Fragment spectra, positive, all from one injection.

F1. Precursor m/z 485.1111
strong (>30%): 485.112 [C23H21F3N2NaO3S+ (precursor)]
medium (5-30%): 227.038 263.043 319.109 375.171 376.172
weak (<5%): 140.065 184.044 [C5H11FNO3S+] 184.079 189.161 223.058 224.988 225.041 226.046 264.047 285.011 299.058 300.052 301.055 304.068 313.272 319.065 320.097 354.311 360.130 375.123 483.289 483.353
Assignment: Ion formula C23H21F3N2NaO3S+; adduct and structure open. Another ion of the same compound would help confirm this. Retention 423 s.

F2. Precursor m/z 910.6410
strong (>30%): 393.277 [C27H37O2+] 411.287 [C27H39O3+] 429.298 [C27H41O4+] 464.335 [C27H46NO5+]
medium (5-30%): 251.177 [C19H23+] 253.192 269.188 [C19H25O+] 271.204 [C19H27O+] 287.199 [C19H27O2+] 289.214 [C19H29O2+] 394.281 395.291 [C27H39O2+] 412.292 413.300 430.302 447.309 [C27H43O5+] 448.313 465.338 466.346 [C34H44N+] 469.292 893.616 [C54H85O10+ (NH3 lost)] 910.636 [C54H88NO10+ (precursor)]
weak (<5%): 209.150 894.618
Assignment: Best ion formula, uncertain: C54H88NO10+. Another ion of the same compound would help confirm this. Retention 325 s.

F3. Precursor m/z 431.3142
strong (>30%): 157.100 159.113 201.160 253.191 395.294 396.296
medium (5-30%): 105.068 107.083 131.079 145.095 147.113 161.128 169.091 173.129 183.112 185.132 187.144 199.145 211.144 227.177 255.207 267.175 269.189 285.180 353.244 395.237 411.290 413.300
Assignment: Ion formula C27H43O4+; adduct and structure open. Some main peaks are unassigned, so the spectrum may be mixed. Retention 366 s.

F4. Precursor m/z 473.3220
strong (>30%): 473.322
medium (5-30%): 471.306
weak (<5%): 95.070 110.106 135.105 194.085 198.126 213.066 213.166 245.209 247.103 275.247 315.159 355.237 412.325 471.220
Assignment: Best ion formula, uncertain: C27H46NaO5+. Another ion of the same compound would help confirm this. Retention 414 s.

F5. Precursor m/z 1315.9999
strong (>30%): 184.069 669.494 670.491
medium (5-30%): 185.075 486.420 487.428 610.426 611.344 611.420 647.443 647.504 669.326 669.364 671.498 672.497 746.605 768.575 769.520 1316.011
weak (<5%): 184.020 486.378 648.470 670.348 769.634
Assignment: Best ion formula, uncertain: C70H142N4NaO12P2+. Another ion of the same compound would help confirm this. Some main peaks are unassigned, so the spectrum may be mixed. Retention 445 s.

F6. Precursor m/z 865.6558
strong (>30%): 397.308 [C27H41O2+]
medium (5-30%): 213.161 [C16H21+] 255.209 [C19H27+] 379.298 [C27H39O+] 398.311 415.319 [C27H43O3+]
weak (<5%): 241.194 [C18H25+] 399.317
Assignment: Best ion formula, uncertain: C54H89O8+. Retention 380 s.

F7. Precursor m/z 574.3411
strong (>30%): 126.017 [C5H4NO3+] 140.066 211.148 [C16H19+] 220.063 [C8H14NO4S+] 238.071 [C11H12NO5+] 251.175 253.195 [C19H25+] 255.210 [C19H27+] 271.203 [C19H27O+] 377.282 [C27H37O+] 395.294 502.291
medium (5-30%): 133.094 145.096 159.114 208.063 [C7H14NO4S+] 209.129 223.153 248.092 [C13H14NO4+] 250.106 [C13H16NO4+] 254.199 269.186 272.203 273.219 [C19H29O+] 378.286 396.302 503.301 [C26H47O7S+ (C3H5NO lost)] 520.309 [C29H46NO5S+ (3 H2O lost)]
Assignment: [M+H]+ of C29H51NO8S; probably CC(CCC(O)C(C)C(=O)NCCS(=O)(=O)O)C1CCC2C3C(O)CC4CC(O)CCC4(C)C3CC(O)C12C or a near isomer. Class: Steroids and steroid derivatives. Retention 388 s.

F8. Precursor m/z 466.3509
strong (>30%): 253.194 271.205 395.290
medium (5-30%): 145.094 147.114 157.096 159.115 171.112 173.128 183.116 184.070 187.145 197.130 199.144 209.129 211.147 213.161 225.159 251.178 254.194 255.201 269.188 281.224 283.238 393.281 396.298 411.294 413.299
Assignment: Likely formula C27H44O5 ([M+NH4]+, ion C27H48NO5+). Some main peaks are unassigned, so the spectrum may be mixed. Retention 330 s.

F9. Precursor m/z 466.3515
strong (>30%): 253.193 [C19H25+] 395.292 [C27H39O2+ (H9NO3 lost)] 396.296
medium (5-30%): 107.080 145.096 159.112 161.129 171.114 193.119 199.145 201.162 [C15H21+] 211.147 [C16H19+] 213.161 215.178 [C16H23+] 225.160 254.196 255.208 271.203 281.222 393.316 413.300
weak (<5%): 173.129 185.129 282.230 287.198 377.281 [C27H37O+ (H11NO4 lost)] 397.300 411.325
Assignment: Likely formula C27H44O5 ([M+NH4]+, ion C27H48NO5+). A better scan would help confirm this. Retention 333 s.
Candidates for C27H44O5 [M+NH4]+, with the chance of each: CC(CCC(O)C(C)C(=O)O)C1CCC2C3C(O)C=C4CC(O)CCC4(C)C3CCC12C, p=0.08; CC(=CCCC(C)C1CCC2C3C(O)CC4CC(O)CCC4(C)C3CC(O)C12C)C(=O)O, p=0.04; not listed, p=0.88

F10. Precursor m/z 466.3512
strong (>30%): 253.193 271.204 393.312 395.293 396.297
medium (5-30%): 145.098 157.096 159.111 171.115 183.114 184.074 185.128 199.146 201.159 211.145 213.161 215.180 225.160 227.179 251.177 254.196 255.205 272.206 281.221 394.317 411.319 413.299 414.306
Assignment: Ion formula C27H48NO5+; adduct and structure open. A better scan would help confirm this. Some main peaks are unassigned, so the spectrum may be mixed. Retention 331 s.

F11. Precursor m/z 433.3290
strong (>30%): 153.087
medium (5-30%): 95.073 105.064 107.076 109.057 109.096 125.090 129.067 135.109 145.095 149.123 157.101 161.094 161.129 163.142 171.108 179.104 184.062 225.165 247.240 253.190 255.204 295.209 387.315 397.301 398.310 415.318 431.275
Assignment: Ion formula C27H45O4+; adduct and structure open. A better scan would help confirm this. Some main peaks are unassigned, so the spectrum may be mixed. Retention 395 s.

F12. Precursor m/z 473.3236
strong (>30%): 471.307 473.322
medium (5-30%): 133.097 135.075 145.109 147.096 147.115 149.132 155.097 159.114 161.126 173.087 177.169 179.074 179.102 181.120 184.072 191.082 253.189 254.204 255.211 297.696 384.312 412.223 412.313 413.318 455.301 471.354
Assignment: Ion formula C27H46NaO5+; adduct and structure open. Another ion of the same compound would help confirm this. Retention 398 s.

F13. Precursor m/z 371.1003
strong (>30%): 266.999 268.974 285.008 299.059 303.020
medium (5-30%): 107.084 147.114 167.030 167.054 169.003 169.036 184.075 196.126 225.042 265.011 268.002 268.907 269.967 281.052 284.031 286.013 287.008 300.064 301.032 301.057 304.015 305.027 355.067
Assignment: Reads as siloxane background ion. Retention 458 s.

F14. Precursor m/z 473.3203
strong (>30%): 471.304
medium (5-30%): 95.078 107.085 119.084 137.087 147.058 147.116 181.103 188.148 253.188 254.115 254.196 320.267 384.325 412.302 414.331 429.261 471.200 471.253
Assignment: Best ion formula, uncertain: C27H46NaO5+. A better scan would help confirm this. Retention 396 s.

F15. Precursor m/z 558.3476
strong (>30%): 126.016 213.163 [C16H21+] 250.109 [C10H20NO4S+] 253.188 255.207 379.296 [C27H39O+] 504.317 [C29H46NO4S+ (3 H2O lost)] 505.317 [C26H49O7S+ (C3H3N lost)] 506.328
medium (5-30%): 107.079 142.935 145.096 147.114 159.115 [C12H15+] 187.144 189.160 199.146 [C15H19+] 201.164 [C15H21+] 203.174 211.147 [C16H19+] 215.177 227.176 241.189 248.089 [C13H14NO4+] 254.197 380.303 [C19H42NO6+] 397.310 471.295
Assignment: Best ion formula, uncertain: C29H52NO7S+. Retention 329 s.
Candidates for C29H51NO7S [M+H]+, with the chance of each: CC(CCCC(C)C1CCC2C3C(O)CC4CC(O)CCC4(C)C3CC(O)C12C)C(=O)NCCS(=O)(=O)O, p=0.32; not listed, p=0.68

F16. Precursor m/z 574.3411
strong (>30%): 126.017 [C5H4NO3+] 248.091 [C13H14NO4+] 251.179 [C19H23+] 253.193 [C19H25+] 255.208 [C19H27+] 271.204 [C19H27O+] 377.283 [C27H37O+] 395.286 502.294
medium (5-30%): 145.096 159.111 185.127 209.130 [C16H17+] 211.147 [C16H19+] 220.062 [C8H14NO4S+] 225.159 238.070 250.104 254.198 269.190 [C19H25O+] 272.210 295.205 [C21H27O+] 378.282 396.296 413.305 503.304 [C26H47O7S+ (C3H5NO lost)] 504.314 520.306 [C29H46NO5S+ (3 H2O lost)]
Assignment: [M+H]+ of C29H51NO8S; probably CC(CCC(O)C(C)C(=O)NCCS(=O)(=O)O)C1CCC2C3C(O)CC4CC(O)CCC4(C)C3CC(O)C12C or a near isomer. Class: Steroids and steroid derivatives. Retention 357 s.

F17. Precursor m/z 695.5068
strong (>30%): 146.979 184.071 512.443 636.436 [C34H64NNaO6P+ (C3H9N lost)]
medium (5-30%): 185.072 510.423 513.438 514.449 637.440 695.505 [C37H73N2NaO6P+ (precursor)]
weak (<5%): 486.425 [C30H57NNaO2+] 634.413
Assignment: Ion formula C37H73N2NaO6P+; adduct and structure open. A better scan would help confirm this. Retention 452 s.

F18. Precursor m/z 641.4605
strong (>30%): 184.071 458.396 459.395 582.387 [C30H58NNaO6P+ (C3H9N lost)]
medium (5-30%): 146.978 164.989 357.256 [C20H38O3P+] 418.404 460.393 467.352 469.359 583.390 641.462 [C33H67N2NaO6P+ (precursor)]
weak (<5%): 185.073 584.387 639.395
Assignment: Best ion formula, uncertain: C33H67N2NaO6P+. Retention 413 s.

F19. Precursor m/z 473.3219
strong (>30%): 254.201 255.208 397.309
medium (5-30%): 107.081 109.095 131.083 133.098 145.097 147.116 159.113 161.129 173.130 187.147 [C14H19+] 199.147 201.163 213.162 215.178 227.174 239.182 241.194 253.191 256.212 263.203 289.216 379.305 398.313 471.310 473.325 [C27H46NaO5+ (precursor)]
Assignment: [M+Na]+ of C27H46O5; probably trihydroxycholestanoic acid, CC(CCCC(C)C1CCC2C3C(O)CC4CC(O)CCC4(C)C3CC(O)C12C)C(=O)O or a near isomer. Retention 380 s.
Candidates for C27H46O5 [M+Na]+, with the chance of each: trihydroxycholestanoic acid, CC(CCCC(C)C1CCC2C3C(O)CC4CC(O)CCC4(C)C3CC(O)C12C)C(=O)O, p=0.24; CC(CCCC(C)C1C(O)CC2C3C(O)CC4CC(O)CCC4(C)C3CCC21C)C(=O)O, p=0.12; not listed, p=0.64

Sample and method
Source given for the study: animalia
Instrument: maXis
Preparation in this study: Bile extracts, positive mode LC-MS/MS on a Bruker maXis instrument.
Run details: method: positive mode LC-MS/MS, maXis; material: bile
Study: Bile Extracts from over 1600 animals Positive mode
